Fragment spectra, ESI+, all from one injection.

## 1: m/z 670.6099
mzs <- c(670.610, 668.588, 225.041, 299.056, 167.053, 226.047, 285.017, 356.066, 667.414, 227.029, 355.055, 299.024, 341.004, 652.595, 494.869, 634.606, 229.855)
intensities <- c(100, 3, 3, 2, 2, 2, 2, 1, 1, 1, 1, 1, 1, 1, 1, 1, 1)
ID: The ion is C42H81NNaO3+. This ion alone may not settle the call. RT 11.3 min.

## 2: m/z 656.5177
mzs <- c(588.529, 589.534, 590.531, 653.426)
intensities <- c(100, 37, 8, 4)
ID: Likely inorganic or metal-containing ion. RT 9.9 min.

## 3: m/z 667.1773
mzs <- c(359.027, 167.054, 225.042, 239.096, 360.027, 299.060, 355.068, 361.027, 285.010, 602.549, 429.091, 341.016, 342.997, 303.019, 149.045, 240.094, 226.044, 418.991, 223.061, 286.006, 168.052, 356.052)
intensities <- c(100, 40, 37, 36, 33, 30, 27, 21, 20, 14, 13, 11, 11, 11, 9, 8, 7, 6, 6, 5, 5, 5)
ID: Likely siloxane background ion. RT 10.2 min.

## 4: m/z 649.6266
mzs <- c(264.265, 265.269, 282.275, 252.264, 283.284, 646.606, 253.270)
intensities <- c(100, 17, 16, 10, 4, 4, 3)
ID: Best ion formula, uncertain: C42H82NO3+. The selected precursor is its M+1 isotope peak. RT 11.5 min.

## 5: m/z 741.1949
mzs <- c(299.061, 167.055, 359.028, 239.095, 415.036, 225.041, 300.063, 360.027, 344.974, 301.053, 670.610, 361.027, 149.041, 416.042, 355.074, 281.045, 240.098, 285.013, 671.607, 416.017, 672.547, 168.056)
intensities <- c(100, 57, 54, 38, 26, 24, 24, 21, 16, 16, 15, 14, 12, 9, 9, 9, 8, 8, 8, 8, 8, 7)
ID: Likely siloxane background ion. RT 10.9 min.

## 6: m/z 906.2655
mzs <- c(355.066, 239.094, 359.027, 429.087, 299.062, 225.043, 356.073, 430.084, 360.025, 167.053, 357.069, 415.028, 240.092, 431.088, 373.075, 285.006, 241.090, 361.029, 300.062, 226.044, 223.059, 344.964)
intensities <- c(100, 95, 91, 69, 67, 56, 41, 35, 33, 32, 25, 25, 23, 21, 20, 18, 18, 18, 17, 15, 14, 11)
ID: Likely siloxane background ion. RT 10.8 min.

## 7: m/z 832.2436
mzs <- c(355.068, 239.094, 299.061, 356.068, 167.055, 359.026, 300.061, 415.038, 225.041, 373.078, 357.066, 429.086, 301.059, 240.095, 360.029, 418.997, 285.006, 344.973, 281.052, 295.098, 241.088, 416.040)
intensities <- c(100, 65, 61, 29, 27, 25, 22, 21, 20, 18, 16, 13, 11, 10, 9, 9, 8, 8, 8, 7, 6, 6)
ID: Likely siloxane background ion. RT 11.9 min.

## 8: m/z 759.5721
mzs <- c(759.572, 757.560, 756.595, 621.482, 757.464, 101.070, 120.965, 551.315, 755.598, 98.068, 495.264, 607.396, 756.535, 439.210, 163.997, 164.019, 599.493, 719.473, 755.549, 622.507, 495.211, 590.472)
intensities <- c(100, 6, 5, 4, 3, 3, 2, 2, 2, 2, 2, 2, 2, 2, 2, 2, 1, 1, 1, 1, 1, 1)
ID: Fragments with one fitting formula: 101.070 C4H9N2O+. No formula scored well. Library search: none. RT 9.8 min.

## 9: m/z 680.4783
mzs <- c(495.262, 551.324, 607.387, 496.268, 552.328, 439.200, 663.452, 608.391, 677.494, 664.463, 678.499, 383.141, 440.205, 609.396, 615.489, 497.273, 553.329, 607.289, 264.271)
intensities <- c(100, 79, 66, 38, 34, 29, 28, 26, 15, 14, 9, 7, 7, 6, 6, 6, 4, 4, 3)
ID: Likely Tris(2,4-di-tert-butylphenyl)phosphate, CC(C)(C)c1ccc(OP(=O)(Oc2ccc(C(C)(C)C)cc2C(C)(C)C)Oc2ccc(C(C)(C)C)cc2C(C)(C)C)c(C(C)(C)C)c1 (C42H63O4P, [M+NH4]+). Likely class: Organic phosphoric acids and derivatives. RT 9.8 min.
Chance of each structure for C42H63O4P [M+NH4]+: Tris(2,4-di-tert-butylphenyl)phosphate, CC(C)(C)c1ccc(OP(=O)(Oc2ccc(C(C)(C)C)cc2C(C)(C)C)Oc2ccc(C(C)(C)C)cc2C(C)(C)C)c(C(C)(C)C)c1, p=79%; not listed, p=21%
Peak assignments: 383.141: C22H24O4P+; 439.200: C26H32O4P+; 495.262: C30H40O4P+; 551.324: C34H48O4P+; 607.387: C38H56O4P+ loss of C4H11N; 663.452: C42H64O4P+ loss of NH3; 664.463: C42H65O4P+•

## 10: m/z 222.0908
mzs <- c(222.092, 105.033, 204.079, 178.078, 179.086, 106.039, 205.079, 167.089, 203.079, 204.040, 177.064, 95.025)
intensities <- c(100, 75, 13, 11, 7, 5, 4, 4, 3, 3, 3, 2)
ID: Best ion formula, uncertain: C15H12NO+. The call may need more than this one scan. RT 10.2 min.
Chance of each structure for C15H11NO [M+H]+: 2,5-Diphenyloxazole, c1ccc(-c2cnc(-c3ccccc3)o2)cc1, p=30%; 3-phenylisochromen-1-imine, N=c1oc(-c2ccccc2)cc2ccccc12, p=5%; 3-oxo-2,3-diphenylpropanenitrile, N#CC(C(=O)c1ccccc1)c1ccccc1, p=5%; not listed, p=60%
Peak assignments: 105.033: C7H5O+; 178.078: C14H10+•; 179.086: C14H11+ loss of HNCO; 204.079: C15H10N+ loss of H2O; 222.092: C15H12NO+ (precursor)

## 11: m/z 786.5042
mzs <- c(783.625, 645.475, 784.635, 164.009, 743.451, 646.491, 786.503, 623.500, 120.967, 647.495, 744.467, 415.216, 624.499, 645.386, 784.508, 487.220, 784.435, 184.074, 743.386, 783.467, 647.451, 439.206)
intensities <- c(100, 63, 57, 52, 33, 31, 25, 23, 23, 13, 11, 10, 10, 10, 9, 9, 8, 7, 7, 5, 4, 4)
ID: Best ion formula, uncertain: C43H74NNaO8P+. RT 10.3 min.
Peak assignments: 120.967: C2H2O4P+; 487.220: C25H37NaO6P+; 624.499: C40H66NO4+; 743.451: C40H67NNaO8P+•; 744.467: C41H70NaO8P+•; 786.503: C43H74NNaO8P+ (precursor)

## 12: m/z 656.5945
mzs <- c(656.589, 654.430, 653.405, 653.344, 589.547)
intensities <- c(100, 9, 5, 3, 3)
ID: The ion is C41H79NNaO3+. This ion alone may not settle the call. RT 10.9 min.

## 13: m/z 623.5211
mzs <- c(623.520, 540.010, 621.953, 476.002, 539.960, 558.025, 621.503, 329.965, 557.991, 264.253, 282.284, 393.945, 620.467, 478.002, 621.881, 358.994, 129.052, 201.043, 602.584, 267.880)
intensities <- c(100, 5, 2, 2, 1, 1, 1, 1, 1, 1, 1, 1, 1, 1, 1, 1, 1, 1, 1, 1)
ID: Best ion formula, uncertain: C38H71O6+. A better scan would help confirm this. RT 10.0 min.

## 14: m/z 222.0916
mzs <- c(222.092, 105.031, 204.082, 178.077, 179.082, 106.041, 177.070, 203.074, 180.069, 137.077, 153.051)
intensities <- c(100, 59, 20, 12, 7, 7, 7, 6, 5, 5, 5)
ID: Best ion formula, uncertain: C15H12NO+. The call may need more than this one scan. RT 9.8 min.

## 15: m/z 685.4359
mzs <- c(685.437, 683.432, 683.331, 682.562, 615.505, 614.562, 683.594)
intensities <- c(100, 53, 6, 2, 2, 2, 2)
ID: Best ion formula, uncertain: C42H63NaO4P+. This ion alone may not settle the call. RT 10.0 min.

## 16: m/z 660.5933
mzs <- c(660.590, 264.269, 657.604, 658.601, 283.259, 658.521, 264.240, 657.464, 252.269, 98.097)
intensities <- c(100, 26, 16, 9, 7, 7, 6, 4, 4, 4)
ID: Best ion formula, uncertain: C40H79NNaO4+. A better scan would help confirm this. RT 10.9 min.

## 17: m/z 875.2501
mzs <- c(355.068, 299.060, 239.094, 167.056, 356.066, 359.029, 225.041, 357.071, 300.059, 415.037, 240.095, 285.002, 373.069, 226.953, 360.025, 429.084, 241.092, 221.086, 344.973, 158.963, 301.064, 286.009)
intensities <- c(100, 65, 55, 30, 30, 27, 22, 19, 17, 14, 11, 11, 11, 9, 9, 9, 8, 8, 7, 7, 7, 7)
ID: Likely siloxane background ion. RT 11.9 min.

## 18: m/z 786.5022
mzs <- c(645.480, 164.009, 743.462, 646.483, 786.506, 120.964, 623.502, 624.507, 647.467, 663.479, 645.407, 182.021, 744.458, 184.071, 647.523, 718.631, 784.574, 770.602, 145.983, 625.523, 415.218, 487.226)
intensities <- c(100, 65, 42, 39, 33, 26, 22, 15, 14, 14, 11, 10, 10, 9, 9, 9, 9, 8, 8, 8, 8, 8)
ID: The ion is C43H74NNaO8P+. Likely class: Glycerophospholipids. RT 10.8 min.
Peak assignments: 645.407: C41H58O4P+; 743.462: C41H69NaO8P+ loss of C2H5N; 744.458: C40H68NNaO8P+ loss of C3H6; 786.506: C43H74NNaO8P+ (precursor)

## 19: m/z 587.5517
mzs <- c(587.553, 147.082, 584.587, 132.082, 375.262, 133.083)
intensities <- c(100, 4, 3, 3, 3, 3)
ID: Likely inorganic or metal-containing ion. A better scan would help confirm this. RT 10.7 min.

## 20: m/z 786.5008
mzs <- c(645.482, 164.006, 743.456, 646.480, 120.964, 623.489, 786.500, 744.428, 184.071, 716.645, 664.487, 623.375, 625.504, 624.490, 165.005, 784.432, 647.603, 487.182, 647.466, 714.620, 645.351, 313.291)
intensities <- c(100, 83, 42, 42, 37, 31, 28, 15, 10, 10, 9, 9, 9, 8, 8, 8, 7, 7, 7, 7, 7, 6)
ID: Best ion formula, uncertain: C43H74NNaO8P+. RT 12.0 min.

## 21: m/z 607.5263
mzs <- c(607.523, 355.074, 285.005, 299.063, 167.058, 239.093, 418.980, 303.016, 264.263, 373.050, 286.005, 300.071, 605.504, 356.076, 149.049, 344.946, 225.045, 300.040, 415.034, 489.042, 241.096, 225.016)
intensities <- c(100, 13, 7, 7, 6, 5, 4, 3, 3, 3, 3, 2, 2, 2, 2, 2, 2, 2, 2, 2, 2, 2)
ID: Likely inorganic or metal-containing ion. A better scan would help confirm this. RT 10.7 min.

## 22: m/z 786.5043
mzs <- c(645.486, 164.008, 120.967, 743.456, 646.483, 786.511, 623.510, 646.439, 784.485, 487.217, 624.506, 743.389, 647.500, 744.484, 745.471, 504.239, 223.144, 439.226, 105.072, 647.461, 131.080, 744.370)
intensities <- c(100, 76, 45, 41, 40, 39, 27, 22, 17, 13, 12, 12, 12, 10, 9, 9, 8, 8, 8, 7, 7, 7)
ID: Tentatively the lipid PE 40:9 (C45H72NO8P, [M+H]+). RT 10.1 min.
Peak assignments: 223.144: C10H24O3P+; 645.486: C43H65O4+; 646.439: C34H65NO8P+; 647.500: C43H67O4+; 743.456: C42H66NO8P+•; 786.511: C45H73NO8P+ (precursor)

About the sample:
Source given for the study: animalia
Mass spectrometer: maXis
Preparation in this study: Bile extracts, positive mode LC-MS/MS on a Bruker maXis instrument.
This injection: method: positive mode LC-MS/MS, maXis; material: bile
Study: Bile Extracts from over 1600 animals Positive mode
Tags: Bile Acids, Animals, Bile Salts
